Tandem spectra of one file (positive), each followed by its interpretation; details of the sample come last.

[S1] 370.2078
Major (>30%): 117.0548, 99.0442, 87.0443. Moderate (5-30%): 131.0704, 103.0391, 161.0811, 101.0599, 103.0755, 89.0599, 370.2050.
[M+NH4]+ of C15H28O9; a weak lead is COC(=O)CCOCCOCCOCCOCCOCCC(=O)O or something close to it. Class: Carboxylic acids and derivatives. Confidence 0.50. RT = 5.2 min.
Candidates for C15H28O9 [M+NH4]+, with the chance of each: 0.36 COC(=O)CCOCCOCCOCCOCCOCCC(=O)O; 0.16 COC(=O)CCOCCOCCOCCOCCOCC(=O)OC; 0.48 other
Annotated peaks: 87.0443 C4H7O2+; 89.0599 C4H9O2+; 99.0442 C5H7O2+; 101.0599 C5H9O2+; 103.0391 C4H7O3+; 103.0755 C5H11O2+; 117.0548 C5H9O3+; 131.0704 C6H11O3+; 161.0811 C7H13O4+; 370.2050 precursor

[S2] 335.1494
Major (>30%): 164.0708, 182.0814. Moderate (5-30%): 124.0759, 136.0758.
Best ion formula, uncertain: C18H23O6+. Another ion of the same compound would help confirm this. Much of the strong signal is not assigned to this ion. RT = 5.4 min

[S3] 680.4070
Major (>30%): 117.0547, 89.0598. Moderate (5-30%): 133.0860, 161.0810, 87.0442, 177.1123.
Tentatively COC(=O)COCCOCCOCCOCCOCCOCCOCCOCCOCCOCCOCCOCCOCCO (C29H58O16, [M+NH4]+). Class: Carboxylic acids and derivatives. Confidence 0.69. RT = 5.4 min.
Candidates for C29H58O16 [M+NH4]+, with the chance of each: 0.69 COC(=O)COCCOCCOCCOCCOCCOCCOCCOCCOCCOCCOCCOCCOCCO; 0.03 O=C(O)CCOCCOCCOCCOCCOCCOCCOCCOCCOCCOCCOCCOCCOCCO; 0.28 other
Annotated peaks: 87.0442 C4H7O2+; 89.0598 C4H9O2+; 117.0547 C5H9O3+; 161.0810 C7H13O4+; 177.1123 C8H17O4+

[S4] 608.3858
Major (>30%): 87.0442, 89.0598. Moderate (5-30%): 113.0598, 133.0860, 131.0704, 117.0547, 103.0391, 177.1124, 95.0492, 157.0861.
[M+NH4]+ of C26H54O14, probably HO-PEG13-OH, OCCOCCOCCOCCOCCOCCOCCOCCOCCOCCOCCOCCOCCO. Class: Organooxygen compounds. Confidence 0.79. RT = 5.2 min.
Candidates for C26H54O14 [M+NH4]+, with the chance of each: 0.79 HO-PEG13-OH, OCCOCCOCCOCCOCCOCCOCCOCCOCCOCCOCCOCCOCCO; 0.21 other
Annotated peaks: 87.0442 C4H7O2+; 89.0598 C4H9O2+ (*CCOCCO); 95.0492 C6H7O+; 103.0391 C4H7O3+; 113.0598 C6H9O2+; 117.0547 C5H9O3+; 131.0704 C6H11O3+; 157.0861 C8H13O3+; 177.1124 C8H17O4+ (*CCOCCOCCOCCO)

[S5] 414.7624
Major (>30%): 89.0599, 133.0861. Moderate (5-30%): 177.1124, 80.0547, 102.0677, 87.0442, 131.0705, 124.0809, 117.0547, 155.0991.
Small ions: 131.0705 C6H11O3+, 117.0547 C5H9O3+, 89.0599 C4H9O2+, 87.0442 C4H7O2+. RT = 5.2 min

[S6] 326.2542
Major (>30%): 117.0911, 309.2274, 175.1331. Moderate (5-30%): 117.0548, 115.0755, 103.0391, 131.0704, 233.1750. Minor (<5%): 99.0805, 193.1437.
[M+NH4]+ of C15H32O6; a weak lead is PPG (5), CC(O)COC(C)COC(C)COC(C)COC(C)CO or something close to it. Class: Organooxygen compounds. Confidence 0.56. RT = 5.4 min.
Candidates for C15H32O6 [M+NH4]+, with the chance of each: 0.33 PPG (5), CC(O)COC(C)COC(C)COC(C)COC(C)CO; 0.22 OCCCOCCCOCCCOCCCOCCCO; 0.06 CC(O)COCC(C)OCC(C)OCC(C)OCC(C)O (in silico); 0.04 CC(O)COC(C)COCC(C)OCC(C)OCC(C)O; 0.03 CC(O)COCC(C)OC(C)COCC(C)OC(C)CO; 0.32 other
Annotated peaks: 99.0805 C6H11O+; 103.0391 C4H7O3+; 115.0755 C6H11O2+; 117.0548 C5H9O3+; 117.0911 C6H13O2+; 131.0704 C6H11O3+ loss of C9H25NO3; 175.1331 C9H19O3+ loss of C6H17NO3; 193.1437 C9H21O4+ loss of C6H15NO2; 233.1750 C12H25O4+ loss of C3H11NO2; 309.2274 C15H33O6+ loss of NH3

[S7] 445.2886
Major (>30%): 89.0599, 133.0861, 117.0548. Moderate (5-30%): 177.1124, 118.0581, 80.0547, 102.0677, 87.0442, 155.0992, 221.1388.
Small ions: 117.0548 C5H9O3+, 89.0599 C4H9O2+, 87.0442 C4H7O2+. RT = 5.3 min

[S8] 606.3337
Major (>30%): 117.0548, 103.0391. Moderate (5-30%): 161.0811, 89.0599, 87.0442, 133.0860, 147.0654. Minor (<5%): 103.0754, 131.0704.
[M+NH4]+ of C25H48O15, probably COC(=O)COCCOCCOCCOCCOCCOCCOCCOCCOCCOCCOCC(=O)O. Class: Carboxylic acids and derivatives. Confidence 0.71. RT = 5.2 min.
Candidates for C25H48O15 [M+NH4]+, with the chance of each: 0.71 COC(=O)COCCOCCOCCOCCOCCOCCOCCOCCOCCOCCOCC(=O)O; 0.29 other
Annotated peaks: 87.0442 C4H7O2+; 89.0599 C4H9O2+; 103.0391 C4H7O3+; 103.0754 C5H11O2+; 117.0548 C5H9O3+ (*CCOCC(=O)OC); 147.0654 C6H11O4+; 161.0811 C7H13O4+ (*CCOCCOCC(=O)OC)

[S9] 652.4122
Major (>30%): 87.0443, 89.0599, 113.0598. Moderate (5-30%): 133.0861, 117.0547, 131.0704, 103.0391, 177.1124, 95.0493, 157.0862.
Tentatively HO-PEG14-OH, OCCOCCOCCOCCOCCOCCOCCOCCOCCOCCOCCOCCOCCOCCO (C28H58O15, [M+NH4]+). Class: Organooxygen compounds. Confidence 0.68. RT = 5.4 min.
Candidates for C28H58O15 [M+NH4]+, with the chance of each: 0.68 HO-PEG14-OH, OCCOCCOCCOCCOCCOCCOCCOCCOCCOCCOCCOCCOCCOCCO; 0.32 other
Annotated peaks: 87.0443 C4H7O2+; 89.0599 C4H9O2+; 95.0493 C6H7O+; 103.0391 C4H7O3+; 113.0598 C6H9O2+; 117.0547 C5H9O3+; 131.0704 C6H11O3+; 157.0862 C8H13O3+; 177.1124 C8H17O4+

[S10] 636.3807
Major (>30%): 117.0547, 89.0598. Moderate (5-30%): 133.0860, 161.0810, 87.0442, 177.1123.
[M+NH4]+ of C27H54O15, probably COC(=O)COCCOCCOCCOCCOCCOCCOCCOCCOCCOCCOCCOCCO. Class: Carboxylic acids and derivatives. Confidence 0.74. RT = 5.2 min.
Candidates for C27H54O15 [M+NH4]+, with the chance of each: 0.74 COC(=O)COCCOCCOCCOCCOCCOCCOCCOCCOCCOCCOCCOCCO; 0.06 O=C(O)CCOCCOCCOCCOCCOCCOCCOCCOCCOCCOCCOCCOCCO; 0.20 other
Annotated peaks: 87.0442 C4H7O2+; 89.0598 C4H9O2+ (*CCOCCO); 117.0547 C5H9O3+; 161.0810 C7H13O4+; 177.1123 C8H17O4+ (*CCOCCOCCOCCO)

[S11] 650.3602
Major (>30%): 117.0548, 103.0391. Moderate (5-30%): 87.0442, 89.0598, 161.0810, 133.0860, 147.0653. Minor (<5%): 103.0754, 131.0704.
[M+NH4]+ of C27H52O16, probably COC(=O)COCCOCCOCCOCCOCCOCCOCCOCCOCCOCCOCCOCC(=O)O. Confidence 0.71. RT = 5.4 min.
Candidates for C27H52O16 [M+NH4]+, with the chance of each: 0.71 COC(=O)COCCOCCOCCOCCOCCOCCOCCOCCOCCOCCOCCOCC(=O)O; 0.29 other
Annotated peaks: 87.0442 C4H7O2+; 89.0598 C4H9O2+; 103.0391 C4H7O3+; 117.0548 C5H9O3+ (*CCOCC(=O)OC); 147.0653 C6H11O4+; 161.0810 C7H13O4+ (*CCOCCOCC(=O)OC)

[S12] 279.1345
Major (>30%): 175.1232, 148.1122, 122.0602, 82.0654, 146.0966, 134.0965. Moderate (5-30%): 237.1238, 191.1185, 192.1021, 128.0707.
Best ion formula, uncertain: C14H19N2O4+. Confidence 0.52. RT = 5.3 min.
Annotated peaks: 82.0654 C5H8N+ loss of C9H11NO4; 122.0602 C7H8NO+ loss of C7H11NO3; 128.0707 C6H10NO2+ loss of C8H9NO2; 134.0965 C9H12N+ loss of C5H7NO4; 146.0966 C10H12N+ loss of C4H7NO4; 148.1122 C10H14N+ loss of C4H5NO4; 175.1232 C11H15N2+ loss of C3H4O4; 191.1185 C11H15N2O+ loss of C3H4O3; 192.1021 C11H14NO2+ loss of C3H5NO2; 237.1238 C12H17N2O3+ loss of C2H2O

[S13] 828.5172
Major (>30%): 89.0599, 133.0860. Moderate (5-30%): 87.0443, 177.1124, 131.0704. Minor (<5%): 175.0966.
[M+NH4]+ of C36H74O19, probably OCCOCCOCCOCCOCCOCCOCCOCCOCCOCCOCCOCCOCCOCCOCCOCCOCCOCCO. Class: Organooxygen compounds. Confidence 0.70. RT = 5.2 min.
Candidates for C36H74O19 [M+NH4]+, with the chance of each: 0.70 OCCOCCOCCOCCOCCOCCOCCOCCOCCOCCOCCOCCOCCOCCOCCOCCOCCOCCO; 0.30 other
Annotated peaks: 87.0443 C4H7O2+; 89.0599 C4H9O2+ (*CCOCCO); 131.0704 C6H11O3+; 177.1124 C8H17O4+ (*CCOCCOCCOCCO)

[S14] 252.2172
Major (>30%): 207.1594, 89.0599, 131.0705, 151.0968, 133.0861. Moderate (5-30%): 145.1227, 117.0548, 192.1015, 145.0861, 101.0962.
Likely formula C12H26O4 ([M+NH4]+, ion C12H30NO4+). Confidence 0.79. RT = 5.3 min.
Annotated peaks: 89.0599 C4H9O2+ loss of C8H21NO2; 101.0962 C6H13O+ loss of C6H17NO3; 117.0548 C5H9O3+ loss of C7H21NO; 131.0705 C6H11O3+ loss of C6H19NO; 151.0968 C6H15O4+ loss of C6H15N; 207.1594 C10H23O4+ loss of C2H7N

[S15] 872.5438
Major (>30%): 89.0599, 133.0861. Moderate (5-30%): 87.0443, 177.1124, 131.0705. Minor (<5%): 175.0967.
[M+NH4]+ of C38H78O20, probably OCCOCCOCCOCCOCCOCCOCCOCCOCCOCCOCCOCCOCCOCCOCCOCCOCCOCCOCCO. Class: Organooxygen compounds. Confidence 0.73. RT = 5.3 min.
Candidates for C38H78O20 [M+NH4]+, with the chance of each: 0.73 OCCOCCOCCOCCOCCOCCOCCOCCOCCOCCOCCOCCOCCOCCOCCOCCOCCOCCOCCO; 0.27 other
Annotated peaks: 87.0443 C4H7O2+; 89.0599 C4H9O2+ (*CCOCCO); 131.0705 C6H11O3+; 177.1124 C8H17O4+ (*CCOCCOCCOCCO)

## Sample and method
Source given for the study: environmental samples
Mass spectrometer: Q Exactive
Study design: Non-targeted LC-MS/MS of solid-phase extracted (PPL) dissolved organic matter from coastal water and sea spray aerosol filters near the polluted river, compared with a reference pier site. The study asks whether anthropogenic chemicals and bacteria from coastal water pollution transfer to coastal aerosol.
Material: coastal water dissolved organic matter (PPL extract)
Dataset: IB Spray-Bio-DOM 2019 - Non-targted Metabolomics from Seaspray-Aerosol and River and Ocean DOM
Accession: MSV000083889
